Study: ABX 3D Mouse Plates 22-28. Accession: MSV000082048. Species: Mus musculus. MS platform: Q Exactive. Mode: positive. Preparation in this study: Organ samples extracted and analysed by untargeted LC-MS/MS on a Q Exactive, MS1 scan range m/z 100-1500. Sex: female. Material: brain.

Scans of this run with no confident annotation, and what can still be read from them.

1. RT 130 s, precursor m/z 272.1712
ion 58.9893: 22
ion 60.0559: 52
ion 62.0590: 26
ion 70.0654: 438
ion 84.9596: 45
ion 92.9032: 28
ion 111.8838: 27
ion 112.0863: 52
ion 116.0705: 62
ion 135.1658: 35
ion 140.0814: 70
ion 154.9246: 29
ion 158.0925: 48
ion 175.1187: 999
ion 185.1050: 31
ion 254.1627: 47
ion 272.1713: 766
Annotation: Tentatively Prolylarginine, N=C(N)NCCCC(NC(=O)C1CCCN1)C(=O)O or a related isomer (C11H21N5O3, [M+H]+). Estimated probability 0.69.
Ranked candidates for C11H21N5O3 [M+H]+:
0.30 Prolylarginine, N=C(N)NCCCC(NC(=O)C1CCCN1)C(=O)O
0.70 not listed
Fragment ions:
70.0654: C4H8N+
112.0863: C5H10N3+ (C6H12N2O3 lost)
116.0705: C5H10NO2+ (C6H12N4O lost)
140.0814: C6H10N3O+ (C5H12N2O2 lost)
158.0925: C6H12N3O2+ (C5H10N2O lost)
175.1187: C6H15N4O2+ (C5H7NO lost)
272.1713: precursor

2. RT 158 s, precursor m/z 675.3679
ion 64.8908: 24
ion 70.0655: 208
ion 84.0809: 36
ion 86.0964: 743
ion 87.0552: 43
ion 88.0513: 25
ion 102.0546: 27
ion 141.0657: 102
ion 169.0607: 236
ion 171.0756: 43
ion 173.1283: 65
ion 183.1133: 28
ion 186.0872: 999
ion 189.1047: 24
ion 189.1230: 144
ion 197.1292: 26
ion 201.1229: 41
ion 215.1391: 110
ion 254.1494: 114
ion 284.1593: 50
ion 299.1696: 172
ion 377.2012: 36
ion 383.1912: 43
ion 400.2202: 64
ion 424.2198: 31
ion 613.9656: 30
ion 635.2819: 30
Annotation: Small ions: 173.1283 C8H17N2O2+, 169.0607 C7H9N2O3+, 141.0657 C6H9N2O2+, 86.0964 C5H12N+, 70.0655 C4H8N+. Often a marker: 86.0964 (leucine or isoleucine immonium), 70.0655 (proline immonium); isomers are possible. No formula scored well. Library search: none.

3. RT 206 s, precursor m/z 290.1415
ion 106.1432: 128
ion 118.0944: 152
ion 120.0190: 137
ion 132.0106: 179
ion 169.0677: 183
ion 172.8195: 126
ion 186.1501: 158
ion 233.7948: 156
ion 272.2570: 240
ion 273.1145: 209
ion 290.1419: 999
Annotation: Tentative composition C13H24NO4S+. A better scan would help confirm this.

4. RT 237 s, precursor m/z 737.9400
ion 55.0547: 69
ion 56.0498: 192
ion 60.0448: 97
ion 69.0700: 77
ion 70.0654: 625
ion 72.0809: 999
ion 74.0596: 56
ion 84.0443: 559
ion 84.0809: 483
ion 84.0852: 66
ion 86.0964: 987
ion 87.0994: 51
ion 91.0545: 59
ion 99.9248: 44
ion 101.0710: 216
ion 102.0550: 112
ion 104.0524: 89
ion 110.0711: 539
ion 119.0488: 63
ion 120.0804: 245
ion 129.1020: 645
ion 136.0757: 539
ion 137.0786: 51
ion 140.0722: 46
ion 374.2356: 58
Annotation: Small ions: 136.0757 C8H10NO+, 129.1020 C6H13N2O+, 120.0804 C8H10N+, 110.0711 C5H8N3+, 102.0550 C4H8NO2+, 101.0710 C4H9N2O+, 91.0545 C7H7+, 86.0964 C5H12N+, 84.0809 C5H10N+, 84.0443 C4H6NO+, 74.0596 C3H8NO+, 72.0809 C4H10N+, 70.0654 C4H8N+, 69.0700 C5H9+, 60.0448 C2H6NO+, 56.0498 C3H6N+, 55.0547 C4H7+. Often a marker: 136.0757 (tyrosine immonium), 120.0804 (phenylalanine immonium), 110.0711 (histidine immonium); isomers are possible. No formula scored well. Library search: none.

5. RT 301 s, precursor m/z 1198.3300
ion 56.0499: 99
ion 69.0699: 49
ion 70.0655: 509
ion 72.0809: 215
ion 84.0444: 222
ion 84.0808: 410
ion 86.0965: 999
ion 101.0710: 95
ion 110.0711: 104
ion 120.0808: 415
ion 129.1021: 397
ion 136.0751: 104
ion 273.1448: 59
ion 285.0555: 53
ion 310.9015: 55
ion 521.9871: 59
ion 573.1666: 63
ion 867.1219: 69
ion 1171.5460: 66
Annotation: Small ions: 136.0751 C8H10NO+, 129.1021 C6H13N2O+, 120.0808 C8H10N+, 110.0711 C5H8N3+, 101.0710 C4H9N2O+, 86.0965 C5H12N+, 84.0808 C5H10N+, 84.0444 C4H6NO+, 72.0809 C4H10N+, 70.0655 C4H8N+, 56.0499 C3H6N+. Often a marker: 120.0808 (phenylalanine immonium), 86.0965 (leucine or isoleucine immonium), 84.0808 (lysine or pipecolate immonium); isomers are possible. No formula scored well. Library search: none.

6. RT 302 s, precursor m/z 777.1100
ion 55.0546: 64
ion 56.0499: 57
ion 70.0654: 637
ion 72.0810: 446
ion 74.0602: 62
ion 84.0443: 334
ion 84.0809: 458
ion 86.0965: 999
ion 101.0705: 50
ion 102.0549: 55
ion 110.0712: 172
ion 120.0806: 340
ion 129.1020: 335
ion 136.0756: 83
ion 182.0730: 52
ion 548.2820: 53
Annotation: Small ions: 136.0756 C8H10NO+, 129.1020 C6H13N2O+, 120.0806 C8H10N+, 110.0712 C5H8N3+, 102.0549 C4H8NO2+, 101.0705 C4H9N2O+, 86.0965 C5H12N+, 84.0809 C5H10N+, 84.0443 C4H6NO+, 74.0602 C3H8NO+, 72.0810 C4H10N+, 70.0654 C4H8N+, 56.0499 C3H6N+, 55.0546 C4H7+. Often a marker: 120.0806 (phenylalanine immonium), 110.0712 (histidine immonium), 86.0965 (leucine or isoleucine immonium); isomers are possible. No formula scored well. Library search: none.

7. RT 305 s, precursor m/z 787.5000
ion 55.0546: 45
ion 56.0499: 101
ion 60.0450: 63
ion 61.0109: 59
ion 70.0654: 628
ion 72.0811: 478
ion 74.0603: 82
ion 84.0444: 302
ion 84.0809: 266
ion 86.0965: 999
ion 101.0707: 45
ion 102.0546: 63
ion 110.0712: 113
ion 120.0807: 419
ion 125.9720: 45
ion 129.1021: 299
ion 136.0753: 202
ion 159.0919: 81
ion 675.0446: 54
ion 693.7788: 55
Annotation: Small ions: 159.0919 C10H11N2+, 136.0753 C8H10NO+, 129.1021 C6H13N2O+, 120.0807 C8H10N+, 110.0712 C5H8N3+, 102.0546 C4H8NO2+, 86.0965 C5H12N+, 84.0809 C5H10N+, 84.0444 C4H6NO+, 74.0603 C3H8NO+, 72.0811 C4H10N+, 70.0654 C4H8N+, 56.0499 C3H6N+. Often a marker: 136.0753 (tyrosine immonium), 120.0807 (phenylalanine immonium), 86.0965 (leucine or isoleucine immonium); isomers are possible. No formula scored well. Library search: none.

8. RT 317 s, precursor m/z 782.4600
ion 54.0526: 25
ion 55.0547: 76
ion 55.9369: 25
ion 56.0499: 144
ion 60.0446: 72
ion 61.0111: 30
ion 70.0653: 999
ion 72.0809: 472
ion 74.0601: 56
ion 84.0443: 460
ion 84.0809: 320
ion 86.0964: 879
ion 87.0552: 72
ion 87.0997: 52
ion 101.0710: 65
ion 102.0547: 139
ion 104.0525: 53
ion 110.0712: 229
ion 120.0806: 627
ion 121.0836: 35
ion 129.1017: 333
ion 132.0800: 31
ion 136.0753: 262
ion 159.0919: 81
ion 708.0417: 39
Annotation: Small ions: 159.0919 C10H11N2+, 136.0753 C8H10NO+, 129.1017 C6H13N2O+, 120.0806 C8H10N+, 110.0712 C5H8N3+, 102.0547 C4H8NO2+, 101.0710 C4H9N2O+, 87.0552 C3H7N2O+, 86.0964 C5H12N+, 84.0809 C5H10N+, 84.0443 C4H6NO+, 74.0601 C3H8NO+, 72.0809 C4H10N+, 70.0653 C4H8N+, 60.0446 C2H6NO+, 56.0499 C3H6N+, 55.0547 C4H7+. Often a marker: 136.0753 (tyrosine immonium), 120.0806 (phenylalanine immonium), 110.0712 (histidine immonium); isomers are possible. No formula scored well. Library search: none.

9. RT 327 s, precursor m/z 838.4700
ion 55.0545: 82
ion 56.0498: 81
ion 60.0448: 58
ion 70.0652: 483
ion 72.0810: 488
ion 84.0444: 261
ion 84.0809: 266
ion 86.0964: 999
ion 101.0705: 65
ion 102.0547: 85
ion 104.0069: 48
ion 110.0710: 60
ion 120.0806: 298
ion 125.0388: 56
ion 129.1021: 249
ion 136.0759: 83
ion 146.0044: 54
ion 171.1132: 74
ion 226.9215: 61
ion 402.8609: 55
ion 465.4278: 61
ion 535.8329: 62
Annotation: Small ions: 136.0759 C8H10NO+, 129.1021 C6H13N2O+, 120.0806 C8H10N+, 110.0710 C5H8N3+, 102.0547 C4H8NO2+, 101.0705 C4H9N2O+, 86.0964 C5H12N+, 84.0809 C5H10N+, 84.0444 C4H6NO+, 72.0810 C4H10N+, 70.0652 C4H8N+, 60.0448 C2H6NO+, 56.0498 C3H6N+, 55.0545 C4H7+. Often a marker: 120.0806 (phenylalanine immonium), 86.0964 (leucine or isoleucine immonium), 84.0809 (lysine or pipecolate immonium); isomers are possible. No formula scored well. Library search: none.

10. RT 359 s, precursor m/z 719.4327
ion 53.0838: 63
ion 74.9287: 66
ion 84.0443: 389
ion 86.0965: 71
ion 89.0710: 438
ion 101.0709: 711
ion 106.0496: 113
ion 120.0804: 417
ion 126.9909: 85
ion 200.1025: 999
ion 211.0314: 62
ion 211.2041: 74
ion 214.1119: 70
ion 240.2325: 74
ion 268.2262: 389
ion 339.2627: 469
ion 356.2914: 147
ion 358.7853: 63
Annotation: Tentatively CCCCCCCCCCCCCC(=O)NCC(=O)NC(C)C(=O)NC(CCC(N)=O)C(=O)NC(Cc1ccccc1)C(=O)NC(CO)C(=O)O or a related isomer (C36H58N6O9, [M+H]+). Class: Polypeptides. Estimated probability 0.63.
Ranked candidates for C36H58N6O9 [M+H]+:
0.63 CCCCCCCCCCCCCC(=O)NCC(=O)NC(C)C(=O)NC(CCC(N)=O)C(=O)NC(Cc1ccccc1)C(=O)NC(CO)C(=O)O
0.37 not listed
Fragment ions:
84.0443: C4H6NO+
86.0965: C5H12N+
89.0710: C3H9N2O+
101.0709: C4H9N2O+
106.0496: C3H8NO3+
120.0804: C8H10N+
200.1025: C8H14N3O3+
240.2325: C15H30NO+
268.2262: C16H30NO2+

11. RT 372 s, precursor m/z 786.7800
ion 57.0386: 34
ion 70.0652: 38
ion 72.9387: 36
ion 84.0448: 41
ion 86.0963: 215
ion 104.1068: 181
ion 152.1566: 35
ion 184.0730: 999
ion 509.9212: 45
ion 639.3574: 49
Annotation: Small ions: 104.1068 C5H14NO+, 86.0963 C5H12N+. Often a marker: 104.1068 (choline); isomers are possible. No formula scored well. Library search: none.

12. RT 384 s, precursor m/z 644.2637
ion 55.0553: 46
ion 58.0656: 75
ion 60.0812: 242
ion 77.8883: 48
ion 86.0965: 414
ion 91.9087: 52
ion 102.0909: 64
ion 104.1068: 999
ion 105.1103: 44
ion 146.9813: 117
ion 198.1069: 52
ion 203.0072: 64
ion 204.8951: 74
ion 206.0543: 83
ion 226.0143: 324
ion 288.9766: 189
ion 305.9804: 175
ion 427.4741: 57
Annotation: Small ions: 104.1068 C5H14NO+, 102.0909 C5H12NO+, 86.0965 C5H12N+, 60.0812 C3H10N+, 58.0656 C3H8N+. Often a marker: 104.1068 (choline), 86.0965 (leucine or isoleucine immonium); isomers are possible. Ranked ion formulas (unconfirmed): C24H48NNaO15P+ (76% of fragment height). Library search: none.

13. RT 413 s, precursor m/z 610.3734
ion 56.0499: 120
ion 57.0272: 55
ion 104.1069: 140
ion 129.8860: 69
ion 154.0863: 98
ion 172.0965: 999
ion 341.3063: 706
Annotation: Tentatively CCCCCCCCCCCCCCCCCC(=O)OCC(O)COP(=O)(O)OCC(NC(=O)CCCC)C(=O)O or a related isomer (C29H56NO10P, [M+H]+). Estimated probability 0.69.
Ranked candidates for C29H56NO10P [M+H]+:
0.69 CCCCCCCCCCCCCCCCCC(=O)OCC(O)COP(=O)(O)OCC(NC(=O)CCCC)C(=O)O
0.31 not listed
Fragment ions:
56.0499: C3H6N+
104.1069: C5H14NO+
154.0863: C8H12NO2+
172.0965: C8H14NO3+

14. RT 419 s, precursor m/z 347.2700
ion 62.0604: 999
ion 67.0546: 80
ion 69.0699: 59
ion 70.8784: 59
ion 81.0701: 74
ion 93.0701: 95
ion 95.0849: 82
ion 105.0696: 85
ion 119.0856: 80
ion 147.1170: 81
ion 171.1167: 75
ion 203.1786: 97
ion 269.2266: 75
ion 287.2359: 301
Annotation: Small ions: 171.1167 C13H15+, 147.1170 C11H15+, 119.0856 C9H11+, 105.0696 C8H9+, 95.0849 C7H11+, 93.0701 C7H9+, 81.0701 C6H9+, 69.0699 C5H9+, 67.0546 C5H7+, 62.0604 C2H8NO+. No formula scored well. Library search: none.

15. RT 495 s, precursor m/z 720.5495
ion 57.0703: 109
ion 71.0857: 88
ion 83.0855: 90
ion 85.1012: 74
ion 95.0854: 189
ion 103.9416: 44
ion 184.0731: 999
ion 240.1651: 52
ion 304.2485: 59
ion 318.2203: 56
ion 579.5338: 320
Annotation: Tentative composition C39H79NO8P+. This ion alone may not settle the call. Estimated probability 0.71.
Fragment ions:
57.0703: C4H9+
71.0857: C5H11+
83.0855: C6H11+
85.1012: C6H13+
95.0854: C7H11+
184.0731: C5H15NO4P+
304.2485: C16H34NO4+
318.2203: C23H28N+
579.5338: C37H71O4+ (C2H8NO4P lost)

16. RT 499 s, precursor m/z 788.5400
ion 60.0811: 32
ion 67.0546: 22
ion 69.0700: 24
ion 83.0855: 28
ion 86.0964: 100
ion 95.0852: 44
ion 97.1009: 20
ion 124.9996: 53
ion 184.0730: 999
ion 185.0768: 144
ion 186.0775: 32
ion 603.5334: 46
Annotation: Likely the lipid PS 36:2 (C42H78NO10P, [M+H]+). Estimated probability 0.86.
Fragment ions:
86.0964: C5H12N+
95.0852: C7H11+
124.9996: C2H6O4P+
184.0730: C5H15NO4P+
603.5334: C39H71O4+ (C3H8NO6P lost)

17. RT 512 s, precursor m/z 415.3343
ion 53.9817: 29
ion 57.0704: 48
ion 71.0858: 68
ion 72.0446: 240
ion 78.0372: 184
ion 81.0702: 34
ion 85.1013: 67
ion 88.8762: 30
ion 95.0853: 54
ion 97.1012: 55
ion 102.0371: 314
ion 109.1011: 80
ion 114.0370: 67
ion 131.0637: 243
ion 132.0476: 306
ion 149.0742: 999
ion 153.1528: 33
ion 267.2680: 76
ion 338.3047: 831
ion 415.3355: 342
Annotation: Tentative composition C23H47N2O2S+. Estimated probability 0.68.
Ranked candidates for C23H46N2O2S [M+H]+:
0.13 CCCCCCCCCCCCCCCCCC(=O)NCCC(=O)NCCS (in silico)
0.87 not listed
Fragment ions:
57.0704: C4H9+
71.0858: C5H11+
72.0446: C3H6NO+
78.0372: C2H8NS+
85.1013: C6H13+
95.0853: C7H11+
97.1012: C7H13+
102.0371: C4H8NS+
109.1011: C8H13+
114.0370: C5H8NS+
131.0637: C5H11N2S+
132.0476: C5H10NOS+
149.0742: C5H13N2OS+
267.2680: C18H35O+ (C5H12N2OS lost)
338.3047: C21H40NO2+ (C2H7NS lost)
415.3355: precursor

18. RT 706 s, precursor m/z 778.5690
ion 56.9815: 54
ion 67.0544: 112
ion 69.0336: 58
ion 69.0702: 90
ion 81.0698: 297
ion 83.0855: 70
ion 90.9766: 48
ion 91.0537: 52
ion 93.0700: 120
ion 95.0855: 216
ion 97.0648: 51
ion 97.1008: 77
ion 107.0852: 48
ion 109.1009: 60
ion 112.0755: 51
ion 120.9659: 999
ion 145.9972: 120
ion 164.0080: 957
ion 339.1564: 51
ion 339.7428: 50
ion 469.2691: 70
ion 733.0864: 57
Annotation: Tentative composition C45H81NO7P+. A better scan would help confirm this.
